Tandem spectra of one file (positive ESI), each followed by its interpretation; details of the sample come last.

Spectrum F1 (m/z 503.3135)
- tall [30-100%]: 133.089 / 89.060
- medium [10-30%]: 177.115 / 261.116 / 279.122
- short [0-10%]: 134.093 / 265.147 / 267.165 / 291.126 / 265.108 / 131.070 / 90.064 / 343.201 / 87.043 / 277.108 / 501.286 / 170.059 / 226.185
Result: Fragments with one fitting formula: 89.060 C4H9O2+, 87.043 C4H7O2+. Possible markers: 89.060 (polyethylene glycol unit). No confident formula. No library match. Retention 3.2 min.

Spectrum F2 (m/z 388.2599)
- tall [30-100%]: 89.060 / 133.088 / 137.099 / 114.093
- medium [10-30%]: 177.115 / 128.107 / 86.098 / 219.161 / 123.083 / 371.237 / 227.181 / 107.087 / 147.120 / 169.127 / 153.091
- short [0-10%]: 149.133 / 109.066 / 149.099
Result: Ion formula probably C16H38NO9+. Retention 2.9 min.
Fragment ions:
89.060: C4H9O2+
107.087: C8H11+
109.066: C7H9O+
133.088: C6H13O3+
149.133: C11H17+
153.091: C9H13O2+

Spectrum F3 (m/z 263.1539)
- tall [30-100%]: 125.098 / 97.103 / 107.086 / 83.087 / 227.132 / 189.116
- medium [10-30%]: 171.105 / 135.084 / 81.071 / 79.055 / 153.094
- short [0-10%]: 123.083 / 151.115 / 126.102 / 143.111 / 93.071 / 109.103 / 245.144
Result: Precursor loses 2 H2O to 227.132. Fragments with one fitting formula: 125.098 C8H13O+, 107.086 C8H11+, 97.103 C7H13+, 93.071 C7H9+, 83.087 C6H11+, 81.071 C6H9+. No confident formula. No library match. Retention 3.4 min.

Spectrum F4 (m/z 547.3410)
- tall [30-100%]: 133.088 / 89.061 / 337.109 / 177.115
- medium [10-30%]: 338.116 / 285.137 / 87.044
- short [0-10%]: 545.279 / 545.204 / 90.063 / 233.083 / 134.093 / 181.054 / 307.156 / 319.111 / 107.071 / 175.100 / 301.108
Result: Fragments with one fitting formula: 89.061 C4H9O2+, 87.044 C4H7O2+. Possible markers: 89.061 (polyethylene glycol unit). Formula candidates: C27H51N2O7S+ (score 0.11, explains 88%). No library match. Retention 3.3 min.

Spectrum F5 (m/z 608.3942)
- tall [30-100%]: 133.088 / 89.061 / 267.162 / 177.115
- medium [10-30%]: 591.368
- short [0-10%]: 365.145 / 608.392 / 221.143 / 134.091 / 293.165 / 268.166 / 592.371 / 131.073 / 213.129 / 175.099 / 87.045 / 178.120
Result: Precursor loses NH3 to 591.368. Fragments with one fitting formula: 89.061 C4H9O2+. Possible markers: 89.061 (polyethylene glycol unit). No confident formula. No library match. Retention 3.4 min.

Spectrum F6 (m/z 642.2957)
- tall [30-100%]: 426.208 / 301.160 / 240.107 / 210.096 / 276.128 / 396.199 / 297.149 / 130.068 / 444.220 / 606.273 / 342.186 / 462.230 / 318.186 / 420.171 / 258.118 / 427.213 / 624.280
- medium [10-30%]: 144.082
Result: Ion C29H44N3O13+, likely [M+H]+ of C29H43N3O13; structure open. Retention 3.1 min.
Fragment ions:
144.082: C10H10N+
210.096: C7H16NO6+
240.107: C8H18NO7+
258.118: C8H20NO8+
297.149: C19H21O3+
318.186: C22H24NO+
606.273: C29H40N3O11+
624.280: C29H42N3O12+

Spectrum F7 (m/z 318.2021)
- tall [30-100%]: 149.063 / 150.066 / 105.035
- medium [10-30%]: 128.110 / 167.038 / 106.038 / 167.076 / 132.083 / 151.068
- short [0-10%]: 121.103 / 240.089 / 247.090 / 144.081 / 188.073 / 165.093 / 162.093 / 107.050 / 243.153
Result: Ion formula probably C14H28N3O5+. This spectrum alone may not be enough to confirm it. Much of the strong signal is not assigned to this ion. Retention 3.5 min.

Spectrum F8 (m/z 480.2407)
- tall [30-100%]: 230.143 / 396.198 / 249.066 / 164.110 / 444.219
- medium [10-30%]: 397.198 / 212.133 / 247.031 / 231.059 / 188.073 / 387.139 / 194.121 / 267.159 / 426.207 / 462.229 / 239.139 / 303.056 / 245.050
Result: Ion C23H34N3O8+, likely [M+H]+ of C23H33N3O8; structure open. Likely class: Carboxylic acids and derivatives. This scan alone may not settle the call. Retention 3.0 min.
Fragment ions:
188.073: C11H10NO2+
239.139: C12H19N2O3+
249.066: C15H9N2O2+
267.159: C15H23O4+
396.198: C20H30NO7+
426.207: C23H28N3O5+
462.229: C23H32N3O7+
Chance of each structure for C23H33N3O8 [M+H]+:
CC(C)CC(NCC(=O)C(O)C(O)C(O)CO)C(=O)NC(Cc1c[nH]c2ccccc12)C(=O)O (in silico): 12%
CCC(C)C(NCC(=O)C(O)C(O)C(O)CO)C(=O)NC(Cc1c[nH]c2ccccc12)C(=O)O (in silico): 4%
other: 84%

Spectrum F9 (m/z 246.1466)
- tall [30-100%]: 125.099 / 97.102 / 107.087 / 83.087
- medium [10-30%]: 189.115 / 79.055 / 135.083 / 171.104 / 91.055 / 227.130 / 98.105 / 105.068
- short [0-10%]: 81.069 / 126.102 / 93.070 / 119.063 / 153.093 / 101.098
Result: Fragments with one fitting formula: 107.087 C8H11+, 97.102 C7H13+, 83.087 C6H11+. No confident formula. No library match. Retention 3.4 min.

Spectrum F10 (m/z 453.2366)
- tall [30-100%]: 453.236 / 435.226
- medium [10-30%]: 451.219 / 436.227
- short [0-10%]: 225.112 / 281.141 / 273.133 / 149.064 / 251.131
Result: Ion formula probably C19H34N4NaO7+. This ion alone may not settle the call. Retention 2.9 min.
Fragment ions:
435.226: C19H32N4NaO6+
453.236: C19H34N4NaO7+ (precursor)

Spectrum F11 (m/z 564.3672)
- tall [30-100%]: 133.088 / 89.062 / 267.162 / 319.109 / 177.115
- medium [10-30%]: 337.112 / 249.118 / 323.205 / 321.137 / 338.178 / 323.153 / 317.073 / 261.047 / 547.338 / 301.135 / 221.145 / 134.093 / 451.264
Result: Precursor loses NH3 to 547.338. Fragments with one fitting formula: 89.062 C4H9O2+. Possible markers: 89.062 (polyethylene glycol unit). No confident formula. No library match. Retention 3.3 min.

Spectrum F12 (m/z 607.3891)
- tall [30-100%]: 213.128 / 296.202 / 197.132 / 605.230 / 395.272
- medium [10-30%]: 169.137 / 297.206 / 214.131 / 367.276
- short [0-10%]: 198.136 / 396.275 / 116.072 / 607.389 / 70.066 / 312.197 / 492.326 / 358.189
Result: Tentatively CC(C)C(NC(=O)C1CCCN1)C(=O)NC(C(=O)NC(C(=O)N1CCCC1C(=O)N1CCCC1C(=O)O)C(C)C)C(C)C or a related isomer (C30H50N6O7, [M+H]+). Likely class: Polypeptides. Retention 3.1 min.
Fragment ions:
70.066: C4H8N+
116.072: C5H10NO2+
197.132: C15H17+
213.128: C15H17O+
296.202: C20H26NO+
312.197: C20H26NO2+
367.276: C24H35N2O+
607.389: C30H51N6O7+ (precursor)
Chance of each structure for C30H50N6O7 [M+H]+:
CC(C)C(NC(=O)C1CCCN1)C(=O)NC(C(=O)NC(C(=O)N1CCCC1C(=O)N1CCCC1C(=O)O)C(C)C)C(C)C: 63%
CC(C)C(N)C(=O)N1CCCC1C(=O)NC(C(=O)NC(C(=O)N1CCCC1C(=O)N1CCCC1C(=O)O)C(C)C)C(C)C (in silico): 4%
other: 33%

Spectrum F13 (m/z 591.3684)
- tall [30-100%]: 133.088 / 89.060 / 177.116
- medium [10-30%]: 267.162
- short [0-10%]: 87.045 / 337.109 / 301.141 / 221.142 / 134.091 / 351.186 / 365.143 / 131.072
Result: Fragments with one fitting formula: 89.060 C4H9O2+, 87.045 C4H7O2+. Possible markers: 89.060 (polyethylene glycol unit). No confident formula. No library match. Retention 3.4 min.

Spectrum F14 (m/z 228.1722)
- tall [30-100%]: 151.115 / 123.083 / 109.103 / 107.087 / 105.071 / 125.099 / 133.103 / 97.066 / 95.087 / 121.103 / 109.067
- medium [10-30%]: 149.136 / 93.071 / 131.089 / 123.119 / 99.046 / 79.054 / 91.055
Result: Fragments with one fitting formula: 121.103 C9H13+, 109.103 C8H13+, 109.067 C7H9O+, 107.087 C8H11+, 99.046 C5H7O2+, 95.087 C7H11+, 93.071 C7H9+. No confident formula. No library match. Retention 3.4 min.

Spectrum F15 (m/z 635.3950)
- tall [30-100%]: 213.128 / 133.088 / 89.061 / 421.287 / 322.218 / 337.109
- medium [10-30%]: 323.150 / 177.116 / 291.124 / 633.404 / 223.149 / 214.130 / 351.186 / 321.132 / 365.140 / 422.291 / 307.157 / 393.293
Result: Fragments with one fitting formula: 89.061 C4H9O2+. Possible markers: 89.061 (polyethylene glycol unit). No confident formula. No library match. Retention 3.5 min.

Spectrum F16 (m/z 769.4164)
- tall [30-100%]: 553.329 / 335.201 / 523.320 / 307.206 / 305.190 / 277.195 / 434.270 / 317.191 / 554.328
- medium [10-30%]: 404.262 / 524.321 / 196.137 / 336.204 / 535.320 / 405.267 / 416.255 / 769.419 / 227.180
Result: No confident formula. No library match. Retention 2.8 min.

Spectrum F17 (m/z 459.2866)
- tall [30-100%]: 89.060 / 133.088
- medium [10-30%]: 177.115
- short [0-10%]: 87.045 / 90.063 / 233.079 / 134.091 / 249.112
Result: Fragments with one fitting formula: 89.060 C4H9O2+, 87.045 C4H7O2+. Possible markers: 89.060 (polyethylene glycol unit). No confident formula. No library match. Retention 3.1 min.

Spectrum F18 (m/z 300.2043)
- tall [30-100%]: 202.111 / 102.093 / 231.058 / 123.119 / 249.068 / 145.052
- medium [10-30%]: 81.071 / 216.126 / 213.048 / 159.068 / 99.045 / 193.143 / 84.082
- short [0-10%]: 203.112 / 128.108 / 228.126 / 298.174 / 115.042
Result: Fragments with one fitting formula: 123.119 C9H15+, 84.082 C5H10N+, 81.071 C6H9+. No confident formula. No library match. Retention 3.0 min.

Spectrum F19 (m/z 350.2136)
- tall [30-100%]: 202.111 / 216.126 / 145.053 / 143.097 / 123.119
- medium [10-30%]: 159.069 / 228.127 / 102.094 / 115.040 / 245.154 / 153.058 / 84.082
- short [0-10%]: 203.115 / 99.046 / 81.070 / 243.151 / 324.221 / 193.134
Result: Fragments with one fitting formula: 99.046 C5H7O2+, 84.082 C5H10N+. No confident formula. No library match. Retention 3.2 min.

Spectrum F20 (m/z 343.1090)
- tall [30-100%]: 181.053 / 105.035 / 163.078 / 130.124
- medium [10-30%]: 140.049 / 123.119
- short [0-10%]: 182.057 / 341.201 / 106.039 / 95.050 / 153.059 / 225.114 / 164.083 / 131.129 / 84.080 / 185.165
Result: Precursor loses C6H10O5 to 181.053. Fragments with one fitting formula: 130.124 C7H16NO+, 123.119 C9H15+. No confident formula. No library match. Retention 3.3 min.

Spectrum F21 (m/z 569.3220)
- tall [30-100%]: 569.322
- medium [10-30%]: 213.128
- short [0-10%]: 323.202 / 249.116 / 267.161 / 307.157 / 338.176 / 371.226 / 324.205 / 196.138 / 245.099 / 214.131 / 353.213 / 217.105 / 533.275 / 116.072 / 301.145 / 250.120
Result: Ion formula probably C24H50NaO13+. This ion alone may not settle the call. Retention 3.3 min.

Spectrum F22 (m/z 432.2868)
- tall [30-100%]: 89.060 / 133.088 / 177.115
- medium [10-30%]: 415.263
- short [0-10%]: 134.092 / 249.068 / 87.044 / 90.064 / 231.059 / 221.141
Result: Ion formula probably C24H38N3O4+. This scan alone may not settle the call. Retention 3.0 min.
Fragment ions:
87.044: C4H7O2+
415.263: C24H35N2O4+

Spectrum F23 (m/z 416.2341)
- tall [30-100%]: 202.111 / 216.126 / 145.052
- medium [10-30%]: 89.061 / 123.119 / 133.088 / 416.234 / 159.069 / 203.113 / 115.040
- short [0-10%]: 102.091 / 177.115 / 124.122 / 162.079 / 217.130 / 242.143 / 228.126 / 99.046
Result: Fragments with one fitting formula: 123.119 C9H15+, 89.061 C4H9O2+. Possible markers: 89.061 (polyethylene glycol unit). No confident formula. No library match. Retention 3.0 min.

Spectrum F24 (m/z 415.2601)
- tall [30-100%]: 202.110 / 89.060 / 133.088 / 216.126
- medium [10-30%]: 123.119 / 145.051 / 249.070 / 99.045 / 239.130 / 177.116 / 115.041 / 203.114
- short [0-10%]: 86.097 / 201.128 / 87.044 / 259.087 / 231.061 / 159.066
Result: Ion formula C18H39O10+; adduct and structure open. Much of the strong signal is not assigned to this ion. Retention 3.0 min.

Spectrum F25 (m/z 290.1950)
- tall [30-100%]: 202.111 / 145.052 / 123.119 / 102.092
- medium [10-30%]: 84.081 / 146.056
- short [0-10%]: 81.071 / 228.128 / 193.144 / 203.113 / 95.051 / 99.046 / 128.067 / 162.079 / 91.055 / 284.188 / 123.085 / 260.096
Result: Fragments with one fitting formula: 123.119 C9H15+, 99.046 C5H7O2+, 84.081 C5H10N+, 81.071 C6H9+. No confident formula. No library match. Retention 2.9 min.

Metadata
Organism or sample type: Homo sapiens
Mass spectrometer: maXis
Preparation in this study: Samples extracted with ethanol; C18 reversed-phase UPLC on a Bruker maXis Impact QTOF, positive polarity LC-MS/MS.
Material: feces
Clinical group: healthy late preterm infant
Method: C18 RP-UPLC maXis Impact positive mode
Tags: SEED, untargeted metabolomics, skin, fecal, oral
